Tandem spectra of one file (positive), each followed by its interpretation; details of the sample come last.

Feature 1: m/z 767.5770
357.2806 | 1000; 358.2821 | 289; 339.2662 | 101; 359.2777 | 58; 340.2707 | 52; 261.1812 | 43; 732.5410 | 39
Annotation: [M+H]+ of C48H78O7; a weak lead is CC(CCC(=O)OC1CCC2(C)C(CCC3C2CC(O)C2(C)C(C(C)CCC(=O)O)CCC32)C1)C1CCC2C3CCC4CC(O)CCC4(C)C3CC(O)C12C or something close to it. This scan alone may not settle the call. Elutes at 9.5 min.
Candidates for C48H78O7 [M+H]+, with the chance of each: CC(CCC(=O)OC1CCC2(C)C(C1)CC(O)C1C2CCC2(C)C(C(C)CCC(=O)O)CCC12)C1CCC2C3C(O)CC4CC(O)CCC4(C)C3CCC12C, p=0.11; CC(CCC(=O)OC1CCC2(C)C(CCC3C2CC(O)C2(C)C(C(C)CCC(=O)O)CCC32)C1)C1CCC2C3CCC4CC(O)CCC4(C)C3CC(O)C12C, p=0.08; CC(CCC(=O)O)C1CCC2C3C(O)CC4CC(OC(=O)CCC(C)C5CCC6C7CCC8CC(O)CCC8(C)C7CC(O)C56C)CCC4(C)C3CCC12C, p=0.03; CC(CCC(=O)OC1CCC2(C)C(C1)CC(O)C1C2CCC2(C)C(C(C)CCC(=O)O)CCC12)C1CCC2C3CC(O)C4CC(O)CCC4(C)C3CCC12C, p=0.03; CC(CCC(=O)OC1CC2CC(O)CCC2(C)C2CCC3(C)C(C(C)CCC(=O)O)CCC3C12)C1CCC2C3C(O)CC4CC(O)CCC4(C)C3CCC12C, p=0.03; something else, p=0.72
Peaks: 357.2806 = C24H37O2+; 359.2777 = C20H39O5+

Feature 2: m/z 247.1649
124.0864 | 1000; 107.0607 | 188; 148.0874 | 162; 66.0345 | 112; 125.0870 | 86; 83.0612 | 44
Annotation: Ion formula probably C12H19N6+. Elutes at 9.9 min.
Peaks: 66.0345 = C4H4N+ (C8H15N5 lost); 83.0612 = C4H7N2+ (C8H12N4 lost); 107.0607 = C6H7N2+ (C6H12N4 lost); 124.0864 = C6H10N3+ (C6H9N3 lost); 148.0874 = C8H10N3+ (C4H9N3 lost)

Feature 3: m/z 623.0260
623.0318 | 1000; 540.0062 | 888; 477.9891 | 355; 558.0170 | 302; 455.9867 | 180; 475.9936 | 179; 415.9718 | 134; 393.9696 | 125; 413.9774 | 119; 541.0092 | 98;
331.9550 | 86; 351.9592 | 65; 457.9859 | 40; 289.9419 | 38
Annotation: Likely inorganic or metal-containing ion. Elutes at 9.5 min.

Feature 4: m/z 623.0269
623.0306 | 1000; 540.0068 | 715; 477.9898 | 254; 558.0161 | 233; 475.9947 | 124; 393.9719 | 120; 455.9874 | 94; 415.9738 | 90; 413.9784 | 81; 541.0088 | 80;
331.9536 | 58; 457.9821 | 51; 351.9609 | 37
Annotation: Likely inorganic or metal-containing ion. This scan alone may not settle the call. Elutes at 8.4 min.

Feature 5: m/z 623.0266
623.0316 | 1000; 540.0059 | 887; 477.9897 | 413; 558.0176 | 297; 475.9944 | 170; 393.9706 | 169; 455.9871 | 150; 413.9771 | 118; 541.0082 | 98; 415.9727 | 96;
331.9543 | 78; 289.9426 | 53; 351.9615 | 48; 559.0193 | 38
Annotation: Likely inorganic or metal-containing ion. This scan alone may not settle the call. Elutes at 9.0 min.

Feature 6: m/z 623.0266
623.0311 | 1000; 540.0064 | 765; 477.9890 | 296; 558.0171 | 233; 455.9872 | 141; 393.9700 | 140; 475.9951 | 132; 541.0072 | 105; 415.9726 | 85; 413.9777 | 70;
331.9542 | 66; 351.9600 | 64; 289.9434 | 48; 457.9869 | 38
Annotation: Likely inorganic or metal-containing ion. This scan alone may not settle the call. Elutes at 7.4 min.

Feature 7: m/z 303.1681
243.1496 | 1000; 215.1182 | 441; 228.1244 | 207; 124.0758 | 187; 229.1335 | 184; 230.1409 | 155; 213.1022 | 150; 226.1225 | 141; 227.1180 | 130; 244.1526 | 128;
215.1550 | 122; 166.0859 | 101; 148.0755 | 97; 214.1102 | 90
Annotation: [M+H]+ of C17H22N2O3; a weak lead is CCC1=C(C)C(=O)NC1=Cc1[nH]c(C)c(CCC(=O)O)c1C or something close to it. Elutes at 5.1 min.
Candidates for C17H22N2O3 [M+H]+, with the chance of each: CCC1=C(C)C(=O)NC1=Cc1[nH]c(C)c(CCC(=O)O)c1C, p=0.20; CCC1=C(CC)C(=Cc2[nH]cc(CCC(=O)O)c2C)NC1=O, p=0.04; CCC1=C(C)C(=O)NC1=Cc1cc(C)c(CCCC(=O)O)[nH]1, p=0.03; something else, p=0.73
Peaks: 124.0758 = C7H10NO+ (C10H13NO2 lost); 148.0755 = C9H10NO+ (C8H13NO2 lost); 166.0859 = C9H12NO2+ (C8H11NO lost); 213.1022 = C13H13N2O+ (C4H10O2 lost); 215.1182 = C13H15N2O+ (C4H8O2 lost); 215.1550 = C14H19N2+ (C3H4O3 lost); 226.1225 = C15H16NO+ (C2H7NO2 lost); 227.1180 = C14H15N2O+ (C3H8O2 lost); 229.1335 = C14H17N2O+ (C3H6O2 lost); 230.1409 = C14H18N2O+•; 243.1496 = C15H19N2O+ (C2H4O2 lost)

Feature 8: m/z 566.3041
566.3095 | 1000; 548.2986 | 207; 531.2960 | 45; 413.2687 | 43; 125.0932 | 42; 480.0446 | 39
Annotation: Ion formula probably C31H45NNaO7+. Elutes at 5.7 min.
Peaks: 125.0932 = C6H14NaO+; 548.2986 = C31H43NNaO6+ (H2O lost); 566.3095 = C31H45NNaO7+ (precursor)

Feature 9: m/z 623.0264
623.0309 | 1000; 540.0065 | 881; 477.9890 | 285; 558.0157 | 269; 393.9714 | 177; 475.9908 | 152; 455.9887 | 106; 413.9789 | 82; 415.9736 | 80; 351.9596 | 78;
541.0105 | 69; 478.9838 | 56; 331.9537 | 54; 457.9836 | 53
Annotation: Likely inorganic or metal-containing ion. This scan alone may not settle the call. Elutes at 11.1 min.

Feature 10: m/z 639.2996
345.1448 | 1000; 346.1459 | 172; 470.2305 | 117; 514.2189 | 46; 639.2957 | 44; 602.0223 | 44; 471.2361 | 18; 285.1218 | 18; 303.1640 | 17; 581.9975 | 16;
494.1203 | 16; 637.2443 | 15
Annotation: C33H43N4O9+; most likely C33H42N4O9 as [M+H]+. No structure assigned. Class: Tetrapyrroles and derivatives. Elutes at 4.3 min.
Peaks: 345.1448 = C18H21N2O5+; 514.2189 = C26H32N3O8+ (C7H11NO lost)

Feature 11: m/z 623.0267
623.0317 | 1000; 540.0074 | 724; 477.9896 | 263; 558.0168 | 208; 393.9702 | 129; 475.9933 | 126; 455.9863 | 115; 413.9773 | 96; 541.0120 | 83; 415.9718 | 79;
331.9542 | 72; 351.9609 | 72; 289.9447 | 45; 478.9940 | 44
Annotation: Likely inorganic or metal-containing ion. This scan alone may not settle the call. Elutes at 10.5 min.

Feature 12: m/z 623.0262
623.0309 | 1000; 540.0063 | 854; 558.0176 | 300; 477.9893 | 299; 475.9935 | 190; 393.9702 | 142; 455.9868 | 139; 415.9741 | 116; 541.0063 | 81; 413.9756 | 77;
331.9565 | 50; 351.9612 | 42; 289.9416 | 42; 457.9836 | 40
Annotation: Likely inorganic or metal-containing ion. This scan alone may not settle the call. Elutes at 6.4 min.

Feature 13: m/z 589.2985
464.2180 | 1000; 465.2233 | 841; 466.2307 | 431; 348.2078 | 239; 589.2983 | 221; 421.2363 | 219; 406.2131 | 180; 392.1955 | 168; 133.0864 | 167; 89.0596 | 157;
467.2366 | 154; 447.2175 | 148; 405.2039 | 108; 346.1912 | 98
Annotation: C33H41N4O6+; most likely C33H40N4O6 as [M+H]+. No structure assigned. Class: Tetrapyrroles and derivatives. Elutes at 4.8 min.
Candidates for C33H40N4O6 [M+H]+, with the chance of each: CC=C1C(=CC2=NC(=Cc3[nH]c(CC4NC(=O)C(CC)=C4C)c(C)c3CCC(=O)O)C(CCC(=O)O)=C2C)NC(=O)C1C (in silico), p=0.13; something else, p=0.87
Peaks: 346.1912 = C22H24N3O+; 348.2078 = C22H26N3O+; 405.2039 = C21H29N2O6+ (C12H12N2 lost); 406.2131 = C24H28N3O3+ (C9H13NO3 lost); 447.2175 = C28H31O5+ (C5H10N4O lost); 464.2180 = C26H30N3O5+ (C7H11NO lost); 589.2983 = C33H41N4O6+ (precursor)

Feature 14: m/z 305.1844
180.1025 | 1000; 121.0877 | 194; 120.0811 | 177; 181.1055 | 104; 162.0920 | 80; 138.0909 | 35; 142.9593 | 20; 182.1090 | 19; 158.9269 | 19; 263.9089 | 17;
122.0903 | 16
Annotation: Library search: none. Formula candidates: C17H25N2O3+ 0.71. Top candidate: [M+H]+ of C17H24N2O3. If C17H25N2O3+: main product ions: 180.1025 C10H14NO2+, 162.0920 C10H12NO+, 120.0811 C8H10N+. Elutes at 4.5 min.

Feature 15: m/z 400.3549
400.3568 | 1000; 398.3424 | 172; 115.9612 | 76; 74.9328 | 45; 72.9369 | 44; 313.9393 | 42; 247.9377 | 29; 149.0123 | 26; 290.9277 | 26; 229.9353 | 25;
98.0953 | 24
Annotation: Ion formula probably C27H46NO+. Elutes at 5.2 min.

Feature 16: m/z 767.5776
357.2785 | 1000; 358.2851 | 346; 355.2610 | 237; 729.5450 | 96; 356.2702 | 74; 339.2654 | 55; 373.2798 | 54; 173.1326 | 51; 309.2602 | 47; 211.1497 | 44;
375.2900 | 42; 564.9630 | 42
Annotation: [M+H]+ of C48H78O7; a weak lead is CC(CCC(=O)OC1CCC2(C)C(CCC3C2CC(O)C2(C)C(C(C)CCC(=O)O)CCC32)C1)C1CCC2C3CCC4CC(O)CCC4(C)C3CC(O)C12C or something close to it. Elutes at 9.1 min.
Candidates for C48H78O7 [M+H]+, with the chance of each: CC(CCC(=O)OC1CCC2(C)C(C1)CC(O)C1C2CCC2(C)C(C(C)CCC(=O)O)CCC12)C1CCC2C3C(O)CC4CC(O)CCC4(C)C3CCC12C, p=0.12; CC(CCC(=O)OC1CCC2(C)C(CCC3C2CC(O)C2(C)C(C(C)CCC(=O)O)CCC32)C1)C1CCC2C3CCC4CC(O)CCC4(C)C3CC(O)C12C, p=0.08; CC(CCC(=O)O)C1CCC2C3C(O)CC4CC(OC(=O)CCC(C)C5CCC6C7CCC8CC(O)CCC8(C)C7CC(O)C56C)CCC4(C)C3CCC12C, p=0.03; CC(CCC(=O)OC1CCC2(C)C(C1)CC(O)C1C2CCC2(C)C(C(C)CCC(=O)O)CCC12)C1CCC2C3CC(O)C4CC(O)CCC4(C)C3CCC12C, p=0.03; CC(CCC(=O)OC1CC2CC(O)CCC2(C)C2CCC3(C)C(C(C)CCC(=O)O)CCC3C12)C1CCC2C3C(O)CC4CC(O)CCC4(C)C3CCC12C, p=0.03; something else, p=0.71
Peaks: 173.1326 = C13H17+; 211.1497 = C16H19+; 309.2602 = C23H33+; 357.2785 = C24H37O2+; 358.2851 = C24H38O2+•; 375.2900 = C24H39O3+

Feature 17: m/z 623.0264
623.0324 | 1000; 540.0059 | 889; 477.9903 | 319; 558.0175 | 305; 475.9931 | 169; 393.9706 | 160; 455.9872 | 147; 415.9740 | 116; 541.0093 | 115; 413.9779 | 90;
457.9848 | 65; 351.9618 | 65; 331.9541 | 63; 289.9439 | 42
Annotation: Likely inorganic or metal-containing ion. This scan alone may not settle the call. Elutes at 5.3 min.

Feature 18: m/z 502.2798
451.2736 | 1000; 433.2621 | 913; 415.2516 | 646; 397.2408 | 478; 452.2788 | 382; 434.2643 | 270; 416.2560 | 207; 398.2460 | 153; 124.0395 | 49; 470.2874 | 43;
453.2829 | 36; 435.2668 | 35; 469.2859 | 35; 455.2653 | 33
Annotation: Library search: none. Formula candidates: C25H44NO7S+ 0.38. Elutes at 7.3 min.

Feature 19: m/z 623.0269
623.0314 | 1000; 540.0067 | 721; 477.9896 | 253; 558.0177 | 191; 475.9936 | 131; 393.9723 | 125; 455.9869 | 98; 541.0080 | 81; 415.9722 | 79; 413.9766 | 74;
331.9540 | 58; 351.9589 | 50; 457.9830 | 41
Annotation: Likely inorganic or metal-containing ion. This scan alone may not settle the call. Elutes at 5.8 min.

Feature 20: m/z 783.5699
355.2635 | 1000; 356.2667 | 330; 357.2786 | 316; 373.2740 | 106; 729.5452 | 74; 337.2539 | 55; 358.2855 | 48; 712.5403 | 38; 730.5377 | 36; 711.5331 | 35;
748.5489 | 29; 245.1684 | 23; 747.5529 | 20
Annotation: [M+H]+ of C48H78O8; a weak lead is CC(CCC(=O)O)C1CCC2C3C(O)CC4CC(OC(=O)CCC(C)C5CCC6C7C(O)CC8CC(O)CCC8(C)C7CC(O)C56C)CCC4(C)C3CCC12C or something close to it. Elutes at 8.6 min.
Candidates for C48H78O8 [M+H]+, with the chance of each: CC(CCC(=O)O)C1CCC2C3C(O)CC4CC(OC(=O)CCC(C)C5CCC6C7C(O)CC8CC(O)CCC8(C)C7CC(O)C56C)CCC4(C)C3CCC12C, p=0.35; CC(CCC(=O)OC1CCC2(C)C(C1)CC(O)C1C2CC(O)C2(C)C(C(C)CCC(=O)O)CCC12)C1CCC2C3CCC4CC(O)CCC4(C)C3CC(O)C12C, p=0.12; CC(CCC(=O)OC1CCC2(C)C(C1)CC(O)C1C2CC(O)C2(C)C(C(C)CCC(=O)O)CCC12)C1CCC2C3C(O)CC4CC(O)CCC4(C)C3CCC12C, p=0.07; something else, p=0.46
Peaks: 337.2539 = C24H33O+; 355.2635 = C24H35O2+; 357.2786 = C24H37O2+; 373.2740 = C24H37O3+; 729.5452 = C48H73O5+ (3 H2O lost)

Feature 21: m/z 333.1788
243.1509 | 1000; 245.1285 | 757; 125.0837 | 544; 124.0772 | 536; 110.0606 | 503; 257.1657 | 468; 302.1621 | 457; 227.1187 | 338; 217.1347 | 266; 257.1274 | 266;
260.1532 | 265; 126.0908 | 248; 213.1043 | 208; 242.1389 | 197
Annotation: Ion formula probably C18H25N2O4+. Elutes at 4.4 min.
Peaks: 110.0606 = C6H8NO+; 126.0908 = C7H12NO+; 217.1347 = C13H17N2O+ (C5H8O3 lost); 227.1187 = C14H15N2O+ (C4H10O3 lost); 242.1389 = C12H20NO4+ (C6H5N lost); 243.1509 = C15H19N2O+ (C3H6O3 lost); 245.1285 = C14H17N2O2+ (C4H8O2 lost); 257.1274 = C15H17N2O2+ (C3H8O2 lost); 257.1657 = C16H21N2O+ (C2H4O3 lost); 260.1532 = C15H20N2O2+•; 302.1621 = C17H22N2O3+•

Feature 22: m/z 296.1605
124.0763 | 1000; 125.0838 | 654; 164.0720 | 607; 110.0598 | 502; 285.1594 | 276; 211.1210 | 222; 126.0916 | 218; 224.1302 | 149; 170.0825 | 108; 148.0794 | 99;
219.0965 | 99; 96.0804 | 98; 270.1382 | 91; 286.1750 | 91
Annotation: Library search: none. Formula candidates: C12H27NO5P+ 0.28. Fragments with one fitting formula: 124.0763 C7H10NO+, 96.0804 C6H10N+. Elutes at 4.4 min.

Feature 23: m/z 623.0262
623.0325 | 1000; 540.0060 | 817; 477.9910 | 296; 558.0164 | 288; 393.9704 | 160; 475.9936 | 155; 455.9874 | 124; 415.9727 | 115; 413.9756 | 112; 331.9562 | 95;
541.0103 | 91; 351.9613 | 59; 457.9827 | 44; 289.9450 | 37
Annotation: Likely inorganic or metal-containing ion. This scan alone may not settle the call. Elutes at 10.0 min.

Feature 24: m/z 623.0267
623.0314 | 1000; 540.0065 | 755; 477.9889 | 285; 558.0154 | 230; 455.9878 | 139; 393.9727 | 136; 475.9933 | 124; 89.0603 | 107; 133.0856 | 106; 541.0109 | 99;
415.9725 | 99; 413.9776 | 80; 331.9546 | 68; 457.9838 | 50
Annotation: Likely inorganic or metal-containing ion. This scan alone may not settle the call. Elutes at 4.8 min.

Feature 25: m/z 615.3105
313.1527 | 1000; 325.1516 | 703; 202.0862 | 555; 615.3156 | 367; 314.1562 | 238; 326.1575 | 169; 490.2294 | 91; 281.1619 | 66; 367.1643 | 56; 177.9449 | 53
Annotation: Likely Urobilinogen, CCC1=C(C)C(Cc2[nH]c(Cc3[nH]c(CC4NC(=O)C(C)=C4CC)c(C)c3CCC(=O)O)c(CCC(=O)O)c2C)NC1=O (C33H44N4O6, [M+Na]+). Elutes at 5.7 min.
Candidates for C33H44N4O6 [M+Na]+, with the chance of each: Urobilinogen, CCC1=C(C)C(Cc2[nH]c(Cc3[nH]c(CC4NC(=O)C(C)=C4CC)c(C)c3CCC(=O)O)c(CCC(=O)O)c2C)NC1=O, p=0.72; CCC1=C(C)C(Cc2[nH]c(Cc3[nH]c(CC4NC(=O)C(CC)=C4C)c(C)c3CCC(=O)O)c(CCC(=O)O)c2C)NC1=O, p=0.08; something else, p=0.20
Peaks: 202.0862 = C12H12NO2+; 490.2294 = C26H33N3NaO5+ (C7H11NO lost); 615.3156 = C33H44N4NaO6+ (precursor)

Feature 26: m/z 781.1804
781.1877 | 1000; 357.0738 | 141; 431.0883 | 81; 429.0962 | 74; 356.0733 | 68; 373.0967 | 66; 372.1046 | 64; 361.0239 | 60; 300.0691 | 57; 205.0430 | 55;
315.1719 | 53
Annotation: Likely siloxane background ion. This scan alone may not settle the call. Elutes at 10.6 min.

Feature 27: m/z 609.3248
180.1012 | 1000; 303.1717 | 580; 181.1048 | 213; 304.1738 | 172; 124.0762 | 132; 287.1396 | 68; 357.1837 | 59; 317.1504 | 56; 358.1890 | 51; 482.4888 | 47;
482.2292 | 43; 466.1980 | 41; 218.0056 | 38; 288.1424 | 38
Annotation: C33H45N4O7+; most likely C33H44N4O7 as [M+H]+. No structure assigned. Elutes at 4.7 min.
Candidates for C33H44N4O7 [M+H]+, with the chance of each: CCC1=C(C)C(Cc2[nH]c(Cc3[nH]c(CC4NC(=O)C(C)=C4CCO)c(C)c3CCC(=O)O)c(CCC(=O)O)c2C)NC1=O, p=0.30; CC=C1C(=O)NC(Cc2[nH]c(Cc3[nH]c(=CC4NC(=O)C(C)C4CC)c(=CO)c3CCC(=O)O)c(CCC(=O)O)c2C)C1C, p=0.04; CCC1C(=O)NC(Cc2[nH]c(Cc3[nH]c(C=C4NC(=O)C(C)C4CC)c(C)c3CCC(=O)O)c(CCC(=O)O)c2C)C1=CO, p=0.04; something else, p=0.62
Peaks: 124.0762 = C7H10NO+; 287.1396 = C16H19N2O3+; 303.1717 = C17H23N2O3+; 317.1504 = C17H21N2O4+; 466.1980 = C25H28N3O6+ (C8H17NO lost); 482.2292 = C26H32N3O6+ (C7H13NO lost)

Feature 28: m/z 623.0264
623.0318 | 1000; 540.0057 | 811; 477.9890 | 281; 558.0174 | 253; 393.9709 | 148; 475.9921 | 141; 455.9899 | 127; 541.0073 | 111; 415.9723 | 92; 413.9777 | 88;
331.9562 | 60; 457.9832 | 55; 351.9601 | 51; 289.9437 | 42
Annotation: Likely inorganic or metal-containing ion. This scan alone may not settle the call. Elutes at 6.9 min.

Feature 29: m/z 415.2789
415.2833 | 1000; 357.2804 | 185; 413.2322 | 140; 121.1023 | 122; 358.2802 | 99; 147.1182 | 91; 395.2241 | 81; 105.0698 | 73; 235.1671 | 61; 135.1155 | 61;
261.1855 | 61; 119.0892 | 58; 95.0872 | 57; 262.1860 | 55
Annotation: [M+Na]+ of C24H40O4; a weak lead is Deoxycholic acid, CC(CCC(=O)O)C1CCC2C3CCC4CC(O)CCC4(C)C3CC(O)C12C or something close to it. Elutes at 6.2 min.

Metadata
Sample origin: Homo sapiens
Instrument: maXis
Study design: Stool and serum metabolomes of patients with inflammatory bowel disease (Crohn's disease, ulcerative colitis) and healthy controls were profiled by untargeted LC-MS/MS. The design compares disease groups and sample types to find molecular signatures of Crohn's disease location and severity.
Material: feces
Clinical group: Crohn's disease
Dataset: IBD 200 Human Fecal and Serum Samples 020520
